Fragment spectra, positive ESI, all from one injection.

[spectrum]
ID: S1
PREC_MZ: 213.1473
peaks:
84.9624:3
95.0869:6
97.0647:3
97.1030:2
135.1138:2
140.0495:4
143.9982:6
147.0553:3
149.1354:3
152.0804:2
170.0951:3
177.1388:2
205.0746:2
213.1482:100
No confident formula. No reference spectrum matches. RT 193 s.

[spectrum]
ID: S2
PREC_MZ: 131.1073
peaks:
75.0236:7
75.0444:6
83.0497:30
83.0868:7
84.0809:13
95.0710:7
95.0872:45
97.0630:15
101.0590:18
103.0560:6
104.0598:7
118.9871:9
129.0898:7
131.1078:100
Mass differences fit 2 H2O to 95.0872, C4H8 to 75.0444. Low-mass fragments fit 84.0809 C5H10N+, 75.0444 C3H7O2+. No confident formula. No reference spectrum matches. RT 193 s.

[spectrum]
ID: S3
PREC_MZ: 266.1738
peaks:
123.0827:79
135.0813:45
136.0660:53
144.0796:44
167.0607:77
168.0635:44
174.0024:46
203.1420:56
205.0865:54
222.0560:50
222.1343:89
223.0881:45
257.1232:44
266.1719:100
Composition C13H25NNaO3+; not identified further. This ion alone may not settle the call. Some main peaks are unassigned, so the spectrum may be mixed. RT 194 s.

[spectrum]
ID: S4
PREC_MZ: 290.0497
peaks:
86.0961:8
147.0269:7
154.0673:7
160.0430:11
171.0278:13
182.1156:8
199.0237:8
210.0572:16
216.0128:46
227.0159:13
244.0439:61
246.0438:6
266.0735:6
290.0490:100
Best ion formula, uncertain: C14H12NO4S+. This scan alone may not settle the call. Estimated probability 0.83. RT 194 s.
Peak assignments: 147.0269 C9H7S+; 216.0128 C11H6NO2S+ loss of C3H6O2; 227.0159 C13H7O2S+ loss of CH5NO2; 244.0439 C13H10NO2S+ loss of CH2O2; 290.0490 C14H12NO4S+ (precursor)

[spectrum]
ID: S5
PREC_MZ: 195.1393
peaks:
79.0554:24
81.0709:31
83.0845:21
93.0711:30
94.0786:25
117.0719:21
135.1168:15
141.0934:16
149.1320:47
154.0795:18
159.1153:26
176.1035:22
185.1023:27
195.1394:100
Best ion formula, uncertain: C12H19O2+. RT 195 s.

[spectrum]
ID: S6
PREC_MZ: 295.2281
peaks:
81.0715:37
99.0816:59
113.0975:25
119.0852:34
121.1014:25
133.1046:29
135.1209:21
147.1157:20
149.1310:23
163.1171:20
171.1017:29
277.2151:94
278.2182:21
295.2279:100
Composition C18H31O3+; not identified further. RT 195 s.

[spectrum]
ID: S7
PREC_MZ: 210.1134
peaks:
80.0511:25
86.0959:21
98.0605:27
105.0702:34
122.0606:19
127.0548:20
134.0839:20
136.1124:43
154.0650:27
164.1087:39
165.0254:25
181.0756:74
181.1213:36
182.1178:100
Composition C11H16NO3+; not identified further. RT 196 s.

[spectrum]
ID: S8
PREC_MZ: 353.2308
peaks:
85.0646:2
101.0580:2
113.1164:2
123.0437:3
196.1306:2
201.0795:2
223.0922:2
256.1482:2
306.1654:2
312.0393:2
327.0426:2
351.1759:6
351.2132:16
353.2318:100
No confident formula. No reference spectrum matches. RT 196 s.

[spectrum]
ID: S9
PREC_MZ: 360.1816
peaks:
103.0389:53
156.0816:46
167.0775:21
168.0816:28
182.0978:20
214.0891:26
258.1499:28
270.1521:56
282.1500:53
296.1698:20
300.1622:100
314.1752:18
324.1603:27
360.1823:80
Ion C20H26NO5+, likely [M+H]+ of C20H25NO5; structure open. Estimated probability 0.77. RT 197 s.
Peak assignments: 103.0389 C4H7O3+; 156.0816 C11H10N+; 168.0816 C12H10N+; 182.0978 C13H12N+; 258.1499 C16H20NO2+; 282.1500 C18H20NO2+ loss of C2H6O3; 314.1752 C19H24NO3+ loss of CH2O2; 324.1603 C20H22NO3+ loss of 2 H2O; 360.1823 C20H26NO5+ (precursor)

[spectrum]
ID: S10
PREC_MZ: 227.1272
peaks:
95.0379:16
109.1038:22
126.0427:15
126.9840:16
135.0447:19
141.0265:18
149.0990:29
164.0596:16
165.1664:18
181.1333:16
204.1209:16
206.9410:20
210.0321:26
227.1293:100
Best ion formula, uncertain: C12H19O4+. This spectrum alone may not be enough to confirm it. Some main peaks are unassigned, so the spectrum may be mixed. RT 200 s.

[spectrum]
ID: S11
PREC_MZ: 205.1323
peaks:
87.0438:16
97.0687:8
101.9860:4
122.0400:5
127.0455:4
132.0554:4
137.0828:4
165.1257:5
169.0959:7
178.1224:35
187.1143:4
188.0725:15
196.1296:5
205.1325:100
Best ion formula, uncertain: C10H18N2NaO+. This ion alone may not settle the call. RT 201 s.

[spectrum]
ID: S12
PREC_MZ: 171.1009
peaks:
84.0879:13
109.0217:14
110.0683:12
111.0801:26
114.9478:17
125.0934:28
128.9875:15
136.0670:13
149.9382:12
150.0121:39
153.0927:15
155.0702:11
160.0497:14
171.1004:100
Best ion formula, uncertain: C9H15O3+. This ion alone may not settle the call. RT 203 s.

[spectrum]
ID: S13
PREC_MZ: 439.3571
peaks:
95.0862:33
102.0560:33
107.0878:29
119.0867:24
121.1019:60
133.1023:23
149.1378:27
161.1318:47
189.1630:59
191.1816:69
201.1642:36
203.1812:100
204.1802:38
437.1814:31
Composition C30H47O2+; not identified further. Some main peaks are unassigned, so the spectrum may be mixed. RT 203 s.

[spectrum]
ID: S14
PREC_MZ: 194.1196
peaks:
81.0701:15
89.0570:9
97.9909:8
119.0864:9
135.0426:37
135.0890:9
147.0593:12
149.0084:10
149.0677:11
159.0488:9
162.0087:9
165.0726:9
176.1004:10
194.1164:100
Mass differences fit C2H5NO2 to 119.0864. Low-mass fragments fit 119.0864 C9H11+, 81.0701 C6H9+. No confident formula. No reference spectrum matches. RT 204 s.

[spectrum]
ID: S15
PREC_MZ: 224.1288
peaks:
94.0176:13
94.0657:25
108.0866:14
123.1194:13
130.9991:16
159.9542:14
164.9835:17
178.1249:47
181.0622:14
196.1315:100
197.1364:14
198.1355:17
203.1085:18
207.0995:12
Best ion formula, uncertain: C12H18NO3+. RT 205 s.

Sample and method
Species: Eggerthella lenta
Instrument: maXis
Preparation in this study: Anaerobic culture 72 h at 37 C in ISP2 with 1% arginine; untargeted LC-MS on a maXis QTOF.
Time: 72 h
Strain: AB12n2
Medium: ISP2 with 1% arginine
Method: maXis
Setting: anaerobic, 37 C
Dataset: UCSF E lenta cultures of 30 isolates
Accession: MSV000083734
